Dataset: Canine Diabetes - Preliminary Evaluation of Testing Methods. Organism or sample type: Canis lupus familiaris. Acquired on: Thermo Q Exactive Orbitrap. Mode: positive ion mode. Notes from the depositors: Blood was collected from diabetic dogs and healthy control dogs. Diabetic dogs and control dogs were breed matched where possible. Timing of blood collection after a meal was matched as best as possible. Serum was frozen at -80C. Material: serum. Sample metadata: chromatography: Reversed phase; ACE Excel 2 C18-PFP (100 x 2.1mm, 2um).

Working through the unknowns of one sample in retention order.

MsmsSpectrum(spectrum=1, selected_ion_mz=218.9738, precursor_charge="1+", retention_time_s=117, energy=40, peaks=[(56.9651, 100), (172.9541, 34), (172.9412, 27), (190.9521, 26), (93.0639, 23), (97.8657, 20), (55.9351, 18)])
Reads as inorganic or metal-containing ion. Confidence 0.80. The spectrum may be mixed.

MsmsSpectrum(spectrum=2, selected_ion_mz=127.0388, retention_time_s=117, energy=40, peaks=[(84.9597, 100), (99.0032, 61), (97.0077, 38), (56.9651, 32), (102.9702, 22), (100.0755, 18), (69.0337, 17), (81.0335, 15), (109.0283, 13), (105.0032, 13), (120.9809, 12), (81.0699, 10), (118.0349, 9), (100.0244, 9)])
Ion formula probably C6H7O3+. This ion alone may not settle the call. Some main peaks are unassigned, so the spectrum may be mixed. The spectrum may be mixed.

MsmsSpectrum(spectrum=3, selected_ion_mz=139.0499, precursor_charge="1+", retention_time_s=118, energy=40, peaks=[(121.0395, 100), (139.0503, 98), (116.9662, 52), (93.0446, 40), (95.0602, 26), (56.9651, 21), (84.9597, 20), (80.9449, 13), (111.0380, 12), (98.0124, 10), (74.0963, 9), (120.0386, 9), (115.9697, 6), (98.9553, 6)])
[M+H]+ of C6H6N2O2; best candidate, uncertain: Urocanic acid, O=C(O)C=Cc1cnc[nH]1. This spectrum alone may not be enough to confirm it. Confidence 0.63.
Peaks: m/z 93.0446 C5H5N2+ (loss of CH2O2); m/z 95.0602 C5H7N2+ (loss of CO2); m/z 121.0395 C6H5N2O+ (loss of H2O)
Ranked candidates for C6H6N2O2 [M+H]+: 63% Urocanic acid, O=C(O)C=Cc1cnc[nH]1; 3% 2-(1H-pyrimidin-6-ylidene)acetic acid, O=C(O)C=C1C=CN=CN1; 34% not listed

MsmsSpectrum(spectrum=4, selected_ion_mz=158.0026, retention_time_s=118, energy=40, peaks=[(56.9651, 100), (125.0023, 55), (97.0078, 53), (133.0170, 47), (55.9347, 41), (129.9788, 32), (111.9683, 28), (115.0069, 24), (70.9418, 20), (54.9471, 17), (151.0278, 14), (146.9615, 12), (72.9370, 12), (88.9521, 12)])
Reads as inorganic or metal-containing ion. A better scan would help confirm this. Confidence 0.78.

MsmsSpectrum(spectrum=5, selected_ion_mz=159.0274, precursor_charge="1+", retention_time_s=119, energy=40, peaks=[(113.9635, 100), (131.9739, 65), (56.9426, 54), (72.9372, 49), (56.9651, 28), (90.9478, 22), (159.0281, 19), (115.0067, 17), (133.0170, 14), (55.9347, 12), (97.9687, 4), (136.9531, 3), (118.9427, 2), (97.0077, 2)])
Reads as inorganic or metal-containing ion. Confidence 0.80.

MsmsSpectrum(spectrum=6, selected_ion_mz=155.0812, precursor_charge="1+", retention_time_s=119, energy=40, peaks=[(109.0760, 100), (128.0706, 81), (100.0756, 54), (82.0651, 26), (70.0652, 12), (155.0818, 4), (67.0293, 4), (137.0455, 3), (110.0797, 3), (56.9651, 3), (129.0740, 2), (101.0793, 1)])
[M+H]+ of C7H10N2O2, probably 1-(cyanomethyl)pyrrolidine-2-carboxylic acid, N#CCN1CCCC1C(=O)O. Class: Carboxylic acids and derivatives. Confidence 0.72.
Peaks: m/z 70.0652 C4H8N+ pyrrolinium (proline/pyrrolidine immonium); m/z 82.0651 C5H8N+ (loss of C2H3NO2); m/z 100.0756 C5H10NO+ (loss of C2HNO); m/z 109.0760 C6H9N2+ (loss of CH2O2); m/z 128.0706 C6H10NO2+ (loss of HCN); m/z 155.0818 C7H11N2O2+ precursor
Ranked candidates for C7H10N2O2 [M+H]+: 72% 1-(cyanomethyl)pyrrolidine-2-carboxylic acid, N#CCN1CCCC1C(=O)O; 28% not listed

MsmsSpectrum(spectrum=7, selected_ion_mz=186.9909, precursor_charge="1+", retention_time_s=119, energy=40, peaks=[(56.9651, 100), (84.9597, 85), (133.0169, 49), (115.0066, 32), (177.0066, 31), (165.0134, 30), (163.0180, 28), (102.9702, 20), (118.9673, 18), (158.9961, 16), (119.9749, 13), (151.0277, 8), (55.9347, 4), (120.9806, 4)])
Reads as inorganic or metal-containing ion. Confidence 0.80.

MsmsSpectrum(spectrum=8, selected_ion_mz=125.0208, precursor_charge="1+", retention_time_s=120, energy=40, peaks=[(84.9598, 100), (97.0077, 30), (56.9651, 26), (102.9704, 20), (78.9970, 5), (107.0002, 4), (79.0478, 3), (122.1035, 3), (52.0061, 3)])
Reads as inorganic or metal-containing ion. Confidence 0.80.

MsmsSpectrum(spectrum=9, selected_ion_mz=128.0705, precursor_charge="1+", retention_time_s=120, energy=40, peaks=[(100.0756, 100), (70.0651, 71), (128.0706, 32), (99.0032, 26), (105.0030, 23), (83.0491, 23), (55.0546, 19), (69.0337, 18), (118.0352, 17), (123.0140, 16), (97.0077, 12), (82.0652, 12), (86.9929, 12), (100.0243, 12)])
Ion formula probably C6H10NO2+. Possibly formed in the source. Confidence 0.58.
Peaks: m/z 55.0546 C4H7+ (loss of C2H3NO2); m/z 69.0337 C4H5O+ (loss of C2H5NO); m/z 70.0651 C4H8N+ (loss of C2H2O2); m/z 82.0652 C5H8N+ (loss of CH2O2); m/z 83.0491 C5H7O+ (loss of CH3NO); m/z 100.0756 C5H10NO+ (loss of CO); m/z 128.0706 C6H10NO2+ precursor

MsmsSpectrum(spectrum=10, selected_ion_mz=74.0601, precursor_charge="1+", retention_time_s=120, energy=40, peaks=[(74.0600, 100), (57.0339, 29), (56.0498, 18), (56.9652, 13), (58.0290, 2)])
C3H8NO+; most likely C3H7NO as [M+H]+. No structure assigned. Confidence 0.98.
Peaks: m/z 56.0498 C3H6N+ (loss of H2O); m/z 57.0339 C3H5O+ (loss of NH3); m/z 58.0290 C2H4NO+ (loss of CH4); m/z 74.0600 C3H8NO+ precursor
Ranked candidates for C3H7NO [M+H]+: 43% Aminoacetone, CC(=O)CN; 4% Propanamide, CCC(N)=O; 3% 3-Aminopropanal, NCCC=O; 50% not listed

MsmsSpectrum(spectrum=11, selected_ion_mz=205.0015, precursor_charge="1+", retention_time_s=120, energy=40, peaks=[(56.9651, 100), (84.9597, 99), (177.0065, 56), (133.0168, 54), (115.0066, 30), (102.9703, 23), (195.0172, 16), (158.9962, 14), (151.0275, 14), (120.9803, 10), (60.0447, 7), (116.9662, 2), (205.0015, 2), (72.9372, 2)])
Reads as calcium adduct ion (CaC5H9O6+). Confidence 0.72.

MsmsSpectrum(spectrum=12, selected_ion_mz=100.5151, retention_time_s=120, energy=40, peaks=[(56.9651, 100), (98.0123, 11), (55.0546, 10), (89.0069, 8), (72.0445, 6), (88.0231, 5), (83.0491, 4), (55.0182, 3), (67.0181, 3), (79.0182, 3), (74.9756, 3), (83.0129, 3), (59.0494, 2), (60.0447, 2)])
No confident match or formula.

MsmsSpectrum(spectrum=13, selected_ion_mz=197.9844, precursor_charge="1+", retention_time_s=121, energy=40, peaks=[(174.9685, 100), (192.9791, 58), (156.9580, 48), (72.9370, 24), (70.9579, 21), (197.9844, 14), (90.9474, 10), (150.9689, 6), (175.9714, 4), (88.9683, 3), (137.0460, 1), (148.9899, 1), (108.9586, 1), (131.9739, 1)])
Reads as inorganic or metal-containing ion. Confidence 0.80.

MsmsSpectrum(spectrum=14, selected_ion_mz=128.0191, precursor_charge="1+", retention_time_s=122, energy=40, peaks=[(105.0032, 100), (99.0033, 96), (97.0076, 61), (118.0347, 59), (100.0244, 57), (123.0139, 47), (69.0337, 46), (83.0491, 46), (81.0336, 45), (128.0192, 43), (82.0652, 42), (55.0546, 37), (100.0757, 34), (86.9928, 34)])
Reads as magnesium adduct ion (MgC3H6NO3+). Confidence 0.71. The spectrum may be mixed.

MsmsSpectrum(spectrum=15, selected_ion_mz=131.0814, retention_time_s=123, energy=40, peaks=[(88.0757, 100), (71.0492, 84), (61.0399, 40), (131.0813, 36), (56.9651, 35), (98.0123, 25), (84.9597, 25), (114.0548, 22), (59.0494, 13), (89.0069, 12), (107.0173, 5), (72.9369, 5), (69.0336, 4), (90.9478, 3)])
C5H11N2O2+; most likely C5H10N2O2 as [M+H]+. No structure assigned. Confidence 0.79.
Peaks: m/z 59.0494 C3H7O+ (loss of C2H4N2O); m/z 69.0336 C4H5O+ (loss of CH6N2O); m/z 71.0492 C4H7O+ (loss of CH4N2O); m/z 88.0757 C4H10NO+ (loss of HNCO); m/z 114.0548 C5H8NO2+ (loss of NH3); m/z 131.0813 C5H11N2O2+ precursor
Ranked candidates for C5H10N2O2 [M+H]+: 23% 3-oxobutylurea, CC(=O)CCNC(N)=O; 7% 4-oxobutan-2-ylurea, CC(CC=O)NC(N)=O; 4% 4-oxobutylurea, NC(=O)NCCCC=O; 66% not listed

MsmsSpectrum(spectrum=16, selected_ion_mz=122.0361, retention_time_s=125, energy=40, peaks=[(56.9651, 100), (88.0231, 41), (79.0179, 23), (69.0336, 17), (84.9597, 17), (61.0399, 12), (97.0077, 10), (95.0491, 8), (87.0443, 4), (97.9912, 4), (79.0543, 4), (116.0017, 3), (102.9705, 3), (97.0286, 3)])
Unknown.

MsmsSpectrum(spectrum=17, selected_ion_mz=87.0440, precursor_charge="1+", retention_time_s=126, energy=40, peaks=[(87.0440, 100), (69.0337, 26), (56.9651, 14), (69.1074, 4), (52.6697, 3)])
C4H7O2+; most likely C4H8O3 as [M+H-H2O]+. No structure assigned. This ion alone may not settle the call. Confidence 0.81.
Peaks: m/z 69.0337 C4H5O+ (loss of H2O); m/z 87.0440 C4H7O2+ precursor

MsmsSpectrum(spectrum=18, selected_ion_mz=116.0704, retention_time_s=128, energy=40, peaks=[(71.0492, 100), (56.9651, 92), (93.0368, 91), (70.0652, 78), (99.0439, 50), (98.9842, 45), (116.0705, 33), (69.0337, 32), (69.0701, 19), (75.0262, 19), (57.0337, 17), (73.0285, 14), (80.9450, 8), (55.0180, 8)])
Ion formula probably C5H10NO2+. Confidence 0.66. The spectrum may be mixed.
Peaks: m/z 55.0180 C3H3O+ (loss of C2H7NO); m/z 57.0337 C3H5O+ (loss of C2H5NO); m/z 69.0337 C4H5O+ (loss of CH5NO); m/z 70.0652 C4H8N+ (loss of CH2O2); m/z 71.0492 C4H7O+ (loss of CH3NO); m/z 73.0285 C3H5O2+ (loss of C2H5N); m/z 99.0439 C5H7O2+ (loss of NH3); m/z 116.0705 C5H10NO2+ precursor

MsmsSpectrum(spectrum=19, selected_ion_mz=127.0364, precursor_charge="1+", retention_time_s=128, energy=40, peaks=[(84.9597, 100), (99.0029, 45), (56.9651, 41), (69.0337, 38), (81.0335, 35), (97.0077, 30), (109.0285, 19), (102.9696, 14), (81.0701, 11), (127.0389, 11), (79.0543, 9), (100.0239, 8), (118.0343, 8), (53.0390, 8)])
Ion formula probably C4H8NaO3+. This ion alone may not settle the call. Some main peaks are unassigned, so the spectrum may be mixed.

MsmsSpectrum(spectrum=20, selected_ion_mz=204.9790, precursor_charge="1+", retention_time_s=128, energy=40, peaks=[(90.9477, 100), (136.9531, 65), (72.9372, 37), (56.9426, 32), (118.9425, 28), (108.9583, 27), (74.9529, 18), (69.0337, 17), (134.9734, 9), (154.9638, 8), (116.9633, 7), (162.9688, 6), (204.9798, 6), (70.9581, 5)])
Reads as inorganic or metal-containing ion. Confidence 0.80.

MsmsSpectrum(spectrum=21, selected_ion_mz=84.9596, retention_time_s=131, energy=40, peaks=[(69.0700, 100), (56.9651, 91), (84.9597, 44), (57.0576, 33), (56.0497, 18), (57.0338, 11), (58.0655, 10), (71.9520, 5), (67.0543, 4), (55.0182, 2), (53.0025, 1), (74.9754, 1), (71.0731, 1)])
Mass differences fit CO to 56.9651.

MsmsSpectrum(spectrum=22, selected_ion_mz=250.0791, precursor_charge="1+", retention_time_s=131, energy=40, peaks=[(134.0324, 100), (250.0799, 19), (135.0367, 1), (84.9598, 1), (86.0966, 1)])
Tentatively Deoxycytidine, N=c1ccn(C2CC(O)C(CO)O2)c(O)n1 or a related isomer (C9H13N3O4, [M+Na]+). This ion alone may not settle the call. Confidence 0.56.
Peaks: m/z 134.0324 C4H5N3NaO+ (loss of C5H8O3); m/z 250.0799 C9H13N3NaO4+ precursor

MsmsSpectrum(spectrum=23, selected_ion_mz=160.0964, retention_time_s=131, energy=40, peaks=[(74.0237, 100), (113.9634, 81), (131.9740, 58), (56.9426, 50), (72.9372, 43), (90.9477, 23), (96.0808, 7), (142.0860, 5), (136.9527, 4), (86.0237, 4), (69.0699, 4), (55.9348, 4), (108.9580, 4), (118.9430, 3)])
C7H14NO3+; most likely C7H13NO3 as [M+H]+. No structure assigned. Some main peaks are unassigned, so the spectrum may be mixed.

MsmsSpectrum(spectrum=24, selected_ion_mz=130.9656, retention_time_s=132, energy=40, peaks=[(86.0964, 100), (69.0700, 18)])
Reads as inorganic or metal-containing ion. A better scan would help confirm this. Confidence 0.73.

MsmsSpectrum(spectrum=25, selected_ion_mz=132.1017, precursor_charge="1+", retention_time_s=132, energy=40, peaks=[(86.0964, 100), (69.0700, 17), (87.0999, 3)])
Likely Isoleucine, CCC(C)C(N)C(=O)O or a close isomer (C6H13NO2, [M+H]+). Class: Carboxylic acids and derivatives. Confidence 0.83.
Peaks: m/z 69.0700 C5H9+ (loss of CH5NO2); m/z 86.0964 C5H12N+ (loss of CH2O2)
Ranked candidates for C6H13NO2 [M+H]+: 83% Isoleucine, CCC(C)C(N)C(=O)O; 17% not listed

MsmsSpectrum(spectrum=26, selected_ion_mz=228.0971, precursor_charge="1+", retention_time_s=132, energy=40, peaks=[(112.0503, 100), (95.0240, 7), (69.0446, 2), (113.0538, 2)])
[M+H]+ of C9H13N3O4; best candidate, uncertain: Deoxycytidine, N=c1ccn(C2CC(O)C(CO)O2)c(O)n1. Confidence 0.51.
Peaks: m/z 95.0240 C4H3N2O+ (loss of C5H11NO3); m/z 112.0503 C4H6N3O+ (loss of C5H8O3)
Ranked candidates for C9H13N3O4 [M+H]+: 51% Deoxycytidine, N=c1ccn(C2CC(O)C(CO)O2)c(O)n1; 3% CC1OC(n2ccc(N)nc2=O)C(O)C1O; 46% not listed

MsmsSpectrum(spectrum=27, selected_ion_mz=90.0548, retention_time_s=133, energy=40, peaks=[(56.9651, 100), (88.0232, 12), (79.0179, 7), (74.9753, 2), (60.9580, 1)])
Ion formula probably C3H8NO2+. This spectrum alone may not be enough to confirm it. Some main peaks are unassigned, so the spectrum may be mixed. The spectrum may be mixed.

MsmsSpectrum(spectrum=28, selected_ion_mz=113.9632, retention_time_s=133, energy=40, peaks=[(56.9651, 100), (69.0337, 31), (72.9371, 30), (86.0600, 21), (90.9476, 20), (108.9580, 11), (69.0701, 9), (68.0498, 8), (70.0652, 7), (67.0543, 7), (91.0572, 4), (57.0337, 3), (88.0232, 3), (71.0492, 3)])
Reads as iron adduct ion (FeC2H4NO+). A better scan would help confirm this. Confidence 0.95. The spectrum may be mixed.

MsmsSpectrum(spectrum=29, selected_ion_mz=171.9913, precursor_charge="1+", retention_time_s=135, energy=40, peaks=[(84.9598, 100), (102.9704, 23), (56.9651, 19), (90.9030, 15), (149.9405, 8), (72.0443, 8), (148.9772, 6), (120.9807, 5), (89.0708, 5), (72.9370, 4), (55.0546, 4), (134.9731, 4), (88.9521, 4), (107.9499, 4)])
Reads as inorganic or metal-containing ion. Confidence 0.80.
